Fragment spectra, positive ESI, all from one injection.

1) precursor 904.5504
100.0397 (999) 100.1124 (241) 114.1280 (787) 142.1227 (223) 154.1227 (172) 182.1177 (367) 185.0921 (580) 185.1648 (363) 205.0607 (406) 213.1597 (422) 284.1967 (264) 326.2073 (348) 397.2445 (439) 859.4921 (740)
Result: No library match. No confident formula. Losses from the precursor: C2H7N to 859.4921. Low-mass fragments fit 154.1227 C9H16NO+, 142.1227 C8H16NO+, 114.1280 C7H16N+, 100.1124 C6H14N+, 100.0397 C4H6NO2+. Observed at 6.7 min.

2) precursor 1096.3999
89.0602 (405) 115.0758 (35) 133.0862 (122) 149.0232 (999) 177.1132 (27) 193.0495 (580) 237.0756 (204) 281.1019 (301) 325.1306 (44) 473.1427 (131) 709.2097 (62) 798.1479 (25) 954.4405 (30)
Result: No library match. No confident formula. Low-mass fragments fit 133.0862 C6H13O3+, 89.0602 C4H9O2+. Observed at 6.3 min.

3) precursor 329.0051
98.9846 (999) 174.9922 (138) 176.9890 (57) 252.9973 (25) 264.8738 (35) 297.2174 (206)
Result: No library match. Formula candidates: C12H10O9P+, score 0.24. Observed at 6.4 min.

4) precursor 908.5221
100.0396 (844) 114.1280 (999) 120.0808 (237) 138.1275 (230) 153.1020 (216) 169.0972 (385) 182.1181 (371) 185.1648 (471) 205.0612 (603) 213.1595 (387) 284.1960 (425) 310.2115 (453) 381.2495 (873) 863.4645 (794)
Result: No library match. No confident formula. Losses from the precursor: C2H7N to 863.4645. Low-mass fragments fit 169.0972 C8H13N2O2+, 153.1020 C8H13N2O+, 138.1275 C9H16N+, 120.0808 C8H10N+, 114.1280 C7H16N+, 100.0396 C4H6NO2+. Observed at 6.6 min.

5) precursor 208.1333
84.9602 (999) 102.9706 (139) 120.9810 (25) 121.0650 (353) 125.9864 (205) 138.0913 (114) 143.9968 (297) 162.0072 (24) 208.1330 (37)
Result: The ion is C12H18NO2+. Much of the strong signal is not assigned to this ion. Observed at 4.0 min.

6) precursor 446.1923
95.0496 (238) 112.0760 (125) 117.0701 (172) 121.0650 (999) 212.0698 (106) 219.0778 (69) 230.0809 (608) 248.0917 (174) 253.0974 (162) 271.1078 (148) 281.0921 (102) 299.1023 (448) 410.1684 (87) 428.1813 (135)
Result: Ion formula probably C22H28N3O7+. Observed at 4.6 min.
Annotated peaks: 95.0496 C6H7O+; 112.0760 C6H10NO+; 117.0701 C9H9+; 121.0650 C8H9O+; 212.0698 C13H10NO2+; 230.0809 C13H12NO3+; 248.0917 C13H14NO4+; 253.0974 C15H13N2O2+; 271.1078 C15H15N2O3+; 281.0921 C16H13N2O3+; 299.1023 C16H15N2O4+; 428.1813 C22H26N3O6+

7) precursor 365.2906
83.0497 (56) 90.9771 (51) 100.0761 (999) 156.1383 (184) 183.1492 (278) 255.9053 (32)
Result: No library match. Formula candidates: C20H37N4O2+, score 0.22. Low-mass fragments fit 156.1383 C9H18NO+, 100.0761 C5H10NO+, 83.0497 C5H7O+. Observed at 4.5 min.

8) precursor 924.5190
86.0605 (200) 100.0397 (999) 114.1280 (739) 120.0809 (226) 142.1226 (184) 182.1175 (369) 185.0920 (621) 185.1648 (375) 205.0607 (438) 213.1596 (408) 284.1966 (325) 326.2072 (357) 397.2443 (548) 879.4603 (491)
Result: C46H70N9O11+; most likely C46H66N8O11 as [M+NH4]+. No structure assigned. Class: Peptidomimetics. Observed at 6.5 min.
Annotated peaks: 86.0605 C4H8NO+; 100.0397 C4H6NO2+; 114.1280 C7H16N+; 120.0809 C8H10N+; 142.1226 C8H16NO+; 182.1175 C10H16NO2+; 185.0920 C8H13N2O3+; 185.1648 C10H21N2O+; 205.0607 C10H9N2O3+; 213.1596 C11H21N2O2+; 284.1966 C14H26N3O3+; 326.2072 C16H28N3O4+; 879.4603 C44H63N8O11+

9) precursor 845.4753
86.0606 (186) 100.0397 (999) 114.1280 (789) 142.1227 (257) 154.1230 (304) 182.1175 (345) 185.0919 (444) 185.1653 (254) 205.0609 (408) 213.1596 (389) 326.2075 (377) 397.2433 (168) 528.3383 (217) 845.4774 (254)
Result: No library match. No confident formula. Low-mass fragments fit 154.1230 C9H16NO+, 142.1227 C8H16NO+, 114.1280 C7H16N+, 100.0397 C4H6NO2+, 86.0606 C4H8NO+. Observed at 6.5 min.

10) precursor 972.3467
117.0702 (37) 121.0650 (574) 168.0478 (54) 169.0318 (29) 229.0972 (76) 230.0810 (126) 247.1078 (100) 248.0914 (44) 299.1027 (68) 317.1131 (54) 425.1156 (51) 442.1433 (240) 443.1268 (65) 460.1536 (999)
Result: Tentatively Griseoviridin, CC1CC=C2SCC(N=C(O)c3coc(n3)CC(O)CC(O)C=CC=CCN=C2O)C(=O)O1 (C22H27N3O7S, [2M+NH4]+). Another ion of the same compound would help confirm this. Observed at 4.2 min.
Annotated peaks: 121.0650 C8H9O+; 168.0478 C8H10NOS+; 247.1078 C13H15N2O3+; 248.0914 C13H14NO4+

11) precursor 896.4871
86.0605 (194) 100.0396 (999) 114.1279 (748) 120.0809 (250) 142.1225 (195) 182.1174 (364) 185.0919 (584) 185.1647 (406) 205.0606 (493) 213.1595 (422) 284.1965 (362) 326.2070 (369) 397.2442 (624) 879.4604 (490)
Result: [M+NH4]+ of C44H62N8O11; probably Etamycin, CC(C)CC1NC(=O)C(NC(=O)c2ncccc2O)C(C)OC(=O)C(c2ccccc2)N(C)C(=O)C(C)NC(=O)C(C(C)C(C)C)N(C)C(=O)CN(C)C(=O)C2CC(O)CN2C1=O or a near isomer. Class: Peptidomimetics. Observed at 6.5 min.
Annotated peaks: 86.0605 C4H8NO+; 100.0396 C4H6NO2+; 114.1279 C7H16N+; 120.0809 C8H10N+; 142.1225 C8H16NO+; 182.1174 C10H16NO2+; 185.0919 C8H13N2O3+; 185.1647 C10H21N2O+; 205.0606 C10H9N2O3+; 213.1595 C11H21N2O2+; 284.1965 C14H26N3O3+; 326.2070 C16H28N3O4+; 879.4604 C44H63N8O11+
Chance of each structure for C44H62N8O11 [M+NH4]+: Etamycin, CC(C)CC1NC(=O)C(NC(=O)c2ncccc2O)C(C)OC(=O)C(c2ccccc2)N(C)C(=O)C(C)NC(=O)C(C(C)C(C)C)N(C)C(=O)CN(C)C(=O)C2CC(O)CN2C1=O, p=72%; CC(C)CC1NC(=O)C(NC(=O)c2cc(=O)cc[nH]2)C(C)OC(=O)C(c2ccccc2)N(C)C(=O)C(C)NC(=O)C(C(C)C(C)C)N(C)C(=O)CN(C)C(=O)C2CC(O)CN2C1=O, p=4%; not listed, p=24%

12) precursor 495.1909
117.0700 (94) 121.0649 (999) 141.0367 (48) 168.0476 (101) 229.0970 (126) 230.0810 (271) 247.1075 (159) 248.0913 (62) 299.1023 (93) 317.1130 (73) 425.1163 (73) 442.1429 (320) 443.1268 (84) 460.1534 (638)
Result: Ion formula probably C22H31N4O7S+. Observed at 4.3 min.
Annotated peaks: 117.0700 C9H9+; 121.0649 C8H9O+; 141.0367 C7H9OS+; 168.0476 C8H10NOS+; 247.1075 C13H15N2O3+; 248.0913 C13H14NO4+; 442.1429 C22H24N3O5S+; 460.1534 C22H26N3O6S+

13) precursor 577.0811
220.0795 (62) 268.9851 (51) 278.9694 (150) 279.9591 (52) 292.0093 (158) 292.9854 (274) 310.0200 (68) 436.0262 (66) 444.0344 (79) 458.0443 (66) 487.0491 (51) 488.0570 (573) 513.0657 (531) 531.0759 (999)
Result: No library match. No confident formula. Losses from the precursor: CH2O2 to 531.0759, CH2O2 + H2O to 513.0657. Observed at 4.2 min.

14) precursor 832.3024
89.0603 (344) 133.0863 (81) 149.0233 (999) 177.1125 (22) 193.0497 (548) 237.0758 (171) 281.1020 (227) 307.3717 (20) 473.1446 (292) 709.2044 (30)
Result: C40H50NO18+; most likely C40H46O18 as [M+NH4]+. No structure assigned. Observed at 6.0 min.
Annotated peaks: 89.0603 C4H9O2+; 133.0863 C6H13O3+; 149.0233 C8H5O3+; 193.0497 C10H9O4+; 237.0758 C12H13O5+; 281.1020 C14H17O6+; 473.1446 C24H25O10+
Chance of each structure for C40H46O18 [M+NH4]+: O=C(OCCOCCO)c1ccc(C(=O)OCCOCCOC(=O)c2ccc(C(=O)OCCOCCOC(=O)c3ccc(C(=O)OCCOCCO)cc3)cc2)cc1, p=10%; O=C(OCCOCCO)c1ccccc1C(=O)OCCOCCOC(=O)c1ccccc1C(=O)OCCOCCOC(=O)c1ccccc1C(=O)OCCOCCO (in silico), p=6%; O=C(OCCOCCOCCO)c1ccccc1C(=O)OCCOC(=O)c1ccccc1C(=O)OCCOC(=O)c1ccccc1C(=O)OCCOCCOCCO (in silico), p=3%; not listed, p=81%

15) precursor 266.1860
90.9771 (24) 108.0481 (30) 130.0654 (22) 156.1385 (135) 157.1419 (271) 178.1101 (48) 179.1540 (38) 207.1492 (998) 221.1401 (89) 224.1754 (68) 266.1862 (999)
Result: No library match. Formula candidates: C14H24N3O2+, score 0.33. Low-mass fragments fit 156.1385 C9H18NO+. Observed at 4.0 min.

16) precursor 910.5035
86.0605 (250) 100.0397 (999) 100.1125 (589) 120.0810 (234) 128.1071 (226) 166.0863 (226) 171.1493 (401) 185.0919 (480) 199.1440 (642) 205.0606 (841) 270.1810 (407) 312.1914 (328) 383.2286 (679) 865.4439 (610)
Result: C45H68N9O11+; most likely C45H64N8O11 as [M+NH4]+. No structure assigned. Class: Peptidomimetics. Observed at 6.5 min.
Annotated peaks: 86.0605 C4H8NO+; 100.0397 C4H6NO2+; 100.1125 C6H14N+; 120.0810 C8H10N+; 128.1071 C7H14NO+; 166.0863 C9H12NO2+; 171.1493 C9H19N2O+; 185.0919 C8H13N2O3+; 199.1440 C10H19N2O2+; 205.0606 C10H9N2O3+; 270.1810 C13H24N3O3+; 312.1914 C15H26N3O4+; 865.4439 C43H61N8O11+
Chance of each structure for C45H64N8O11 [M+NH4]+: CCC1NC(=O)C(C(C)C(C)C)N(C)C(=O)CN(C)C(=O)C2CC(O)CN2C(=O)C(CC(C)C)NC(=O)C(NC(=O)c2ncccc2O)C(C)OC(=O)C(c2ccccc2)N(C)C1=O, p=15%; not listed, p=85%

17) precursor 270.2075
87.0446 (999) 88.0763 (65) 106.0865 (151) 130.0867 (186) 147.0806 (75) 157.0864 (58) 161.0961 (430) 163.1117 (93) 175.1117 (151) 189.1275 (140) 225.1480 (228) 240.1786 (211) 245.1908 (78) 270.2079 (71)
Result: Ion formula probably C15H28NO3+. This scan alone may not settle the call. Observed at 5.5 min.
Annotated peaks: 87.0446 C4H7O2+; 88.0763 C4H10NO+; 106.0865 C4H12NO2+; 130.0867 C6H12NO2+; 147.0806 C10H11O+; 157.0864 C8H13O3+; 175.1117 C12H15O+; 189.1275 C13H17O+; 225.1480 C13H21O3+; 270.2079 C15H28NO3+ precursor

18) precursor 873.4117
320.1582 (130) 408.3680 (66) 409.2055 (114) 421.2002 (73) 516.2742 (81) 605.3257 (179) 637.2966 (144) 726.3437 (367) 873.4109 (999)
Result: [M+Na]+ of C42H58N8O11; a weak lead is CC(C)CC1NC(=O)C(NC(=O)c2ncccc2O)C(C)OC(=O)C(c2ccccc2)N(C)C(=O)CNC(=O)C(C(C)C(C)C)NC(=O)CN(C)C(=O)C2CC(O)CN2C1=O or something close to it. Class: Peptidomimetics. Observed at 6.3 min.
Annotated peaks: 320.1582 C14H23N3NaO4+; 408.3680 C21H47N5NaO+; 726.3437 C33H49N7NaO10+; 873.4109 C42H58N8NaO11+ precursor

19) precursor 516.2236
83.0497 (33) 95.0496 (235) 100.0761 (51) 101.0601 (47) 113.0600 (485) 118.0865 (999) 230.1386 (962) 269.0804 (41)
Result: [M+H]+ of C27H33NO9; a weak lead is Actinoflavoside, CC(O)C(C)C(=O)NC1CC(Oc2cc(CO)c3c(c2O)OC(c2ccccc2)CC3=O)OC(C)C1O or something close to it. Observed at 5.0 min.
Annotated peaks: 95.0496 C6H7O+; 100.0761 C5H10NO+; 101.0601 C5H9O2+; 113.0600 C6H9O2+; 118.0865 C5H12NO2+; 230.1386 C11H20NO4+; 269.0804 C16H13O4+
Chance of each structure for C27H33NO9 [M+H]+: Actinoflavoside, CC(O)C(C)C(=O)NC1CC(Oc2cc(CO)c3c(c2O)OC(c2ccccc2)CC3=O)OC(C)C1O, p=33%; not listed, p=67%

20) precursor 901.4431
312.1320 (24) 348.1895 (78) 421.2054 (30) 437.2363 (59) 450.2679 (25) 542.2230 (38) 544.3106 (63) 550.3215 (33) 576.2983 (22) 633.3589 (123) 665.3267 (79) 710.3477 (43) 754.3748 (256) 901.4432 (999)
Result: [M+Na]+ of C44H62N8O11; probably Etamycin, CC(C)CC1NC(=O)C(NC(=O)c2ncccc2O)C(C)OC(=O)C(c2ccccc2)N(C)C(=O)C(C)NC(=O)C(C(C)C(C)C)N(C)C(=O)CN(C)C(=O)C2CC(O)CN2C1=O or a near isomer. Class: Peptidomimetics. Observed at 6.4 min.
Annotated peaks: 312.1320 C15H19N3NaO3+; 348.1895 C16H27N3NaO4+; 542.2230 C24H33N5NaO8+; 710.3477 C33H49N7NaO9+; 754.3748 C35H53N7NaO10+; 901.4432 C44H62N8NaO11+ precursor
Chance of each structure for C44H62N8O11 [M+Na]+: Etamycin, CC(C)CC1NC(=O)C(NC(=O)c2ncccc2O)C(C)OC(=O)C(c2ccccc2)N(C)C(=O)C(C)NC(=O)C(C(C)C(C)C)N(C)C(=O)CN(C)C(=O)C2CC(O)CN2C1=O, p=17%; not listed, p=83%

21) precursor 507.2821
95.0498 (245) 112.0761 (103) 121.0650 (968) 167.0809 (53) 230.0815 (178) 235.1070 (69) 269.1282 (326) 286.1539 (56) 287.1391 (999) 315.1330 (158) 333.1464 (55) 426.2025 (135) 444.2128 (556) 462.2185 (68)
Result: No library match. No confident formula. Low-mass fragments fit 121.0650 C8H9O+, 112.0761 C6H10NO+. Observed at 4.2 min.

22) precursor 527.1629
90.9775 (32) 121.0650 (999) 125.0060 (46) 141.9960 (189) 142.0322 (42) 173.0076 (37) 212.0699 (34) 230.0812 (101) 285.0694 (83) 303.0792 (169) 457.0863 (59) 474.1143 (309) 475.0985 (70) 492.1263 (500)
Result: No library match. Formula candidates: C22H31N4O7S2+, score 0.09. Losses from the precursor: H2O + NH3 to 492.1263. Low-mass fragments fit 121.0650 C8H9O+. Observed at 4.7 min.

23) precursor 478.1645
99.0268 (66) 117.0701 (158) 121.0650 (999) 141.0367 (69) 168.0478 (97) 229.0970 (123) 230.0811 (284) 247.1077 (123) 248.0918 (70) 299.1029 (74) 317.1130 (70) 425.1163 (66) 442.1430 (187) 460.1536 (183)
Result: Ion formula probably C22H28N3O7S+. Class: Carboxylic acids and derivatives. Observed at 4.2 min.
Annotated peaks: 99.0268 C5H7S+; 117.0701 C9H9+; 121.0650 C8H9O+; 141.0367 C7H9OS+; 168.0478 C8H10NOS+; 229.0970 C13H13N2O2+; 247.1077 C13H15N2O3+; 248.0918 C13H14NO4+; 299.1029 C16H15N2O4+; 317.1130 C16H17N2O5+; 425.1163 C22H21N2O5S+; 442.1430 C22H24N3O5S+; 460.1536 C22H26N3O6S+

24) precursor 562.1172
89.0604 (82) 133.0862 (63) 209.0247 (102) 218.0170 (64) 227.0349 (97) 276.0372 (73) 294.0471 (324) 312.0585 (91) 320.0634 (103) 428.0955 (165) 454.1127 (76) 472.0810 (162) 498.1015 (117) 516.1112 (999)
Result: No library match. No confident formula. Losses from the precursor: CH2O2 to 516.1112, CH2O2 + H2O to 498.1015. Low-mass fragments fit 133.0862 C6H13O3+. Observed at 4.2 min.

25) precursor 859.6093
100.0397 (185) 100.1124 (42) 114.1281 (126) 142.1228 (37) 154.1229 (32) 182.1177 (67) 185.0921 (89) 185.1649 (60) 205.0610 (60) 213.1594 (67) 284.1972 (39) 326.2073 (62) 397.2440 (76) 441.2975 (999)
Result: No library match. No confident formula. Low-mass fragments fit 114.1281 C7H16N+, 100.0397 C4H6NO2+. Observed at 6.7 min.

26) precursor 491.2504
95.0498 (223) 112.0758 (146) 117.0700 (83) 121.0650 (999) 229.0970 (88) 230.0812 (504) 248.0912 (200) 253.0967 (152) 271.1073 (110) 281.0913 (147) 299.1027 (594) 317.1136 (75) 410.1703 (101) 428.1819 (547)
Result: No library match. Formula candidates: C24H35N4O7+, score 0.20. Low-mass fragments fit 121.0650 C8H9O+, 117.0700 C9H9+, 112.0758 C6H10NO+. Observed at 4.6 min.

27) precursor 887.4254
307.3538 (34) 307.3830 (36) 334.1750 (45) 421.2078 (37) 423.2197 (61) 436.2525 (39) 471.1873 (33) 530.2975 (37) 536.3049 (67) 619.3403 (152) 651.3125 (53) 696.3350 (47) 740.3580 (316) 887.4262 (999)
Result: C43H60N8NaO11+; most likely C43H60N8O11 as [M+Na]+. No structure assigned. Class: Peptidomimetics. Observed at 6.5 min.
Annotated peaks: 740.3580 C34H51N7NaO10+; 887.4262 C43H60N8NaO11+ precursor
Chance of each structure for C43H60N8O11 [M+Na]+: CC(C)CC1NC(=O)C(NC(=O)c2ncccc2O)C(C)OC(=O)C(c2ccccc2)N(C)C(=O)C(C)NC(=O)C(C(C)C(C)C)NC(=O)CN(C)C(=O)C2CC(O)CN2C1=O, p=10%; not listed, p=90%

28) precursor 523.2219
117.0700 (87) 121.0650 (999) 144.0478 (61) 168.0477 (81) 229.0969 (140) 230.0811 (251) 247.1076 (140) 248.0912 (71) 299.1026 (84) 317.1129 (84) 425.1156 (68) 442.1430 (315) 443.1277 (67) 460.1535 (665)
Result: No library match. Formula candidates: C24H35N4O7S+, score 0.15. Low-mass fragments fit 121.0650 C8H9O+, 117.0700 C9H9+. Observed at 4.2 min.

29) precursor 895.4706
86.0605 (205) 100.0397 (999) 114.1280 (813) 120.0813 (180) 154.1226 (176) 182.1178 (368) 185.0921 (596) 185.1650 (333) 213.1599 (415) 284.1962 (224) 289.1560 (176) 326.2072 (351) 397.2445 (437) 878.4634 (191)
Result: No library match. No confident formula. Low-mass fragments fit 154.1226 C9H16NO+, 120.0813 C8H10N+, 114.1280 C7H16N+, 100.0397 C4H6NO2+, 86.0605 C4H8NO+. Observed at 6.4 min.

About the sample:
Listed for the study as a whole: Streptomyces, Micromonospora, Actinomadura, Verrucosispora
MS platform: Q Exactive
Sample metadata: medium: medium A1; method: Q Exactive, C18, positive mode; material: bacterial culture crude extract; strain: PTE-054; time: 7 days; extract: ethyl acetate
Study: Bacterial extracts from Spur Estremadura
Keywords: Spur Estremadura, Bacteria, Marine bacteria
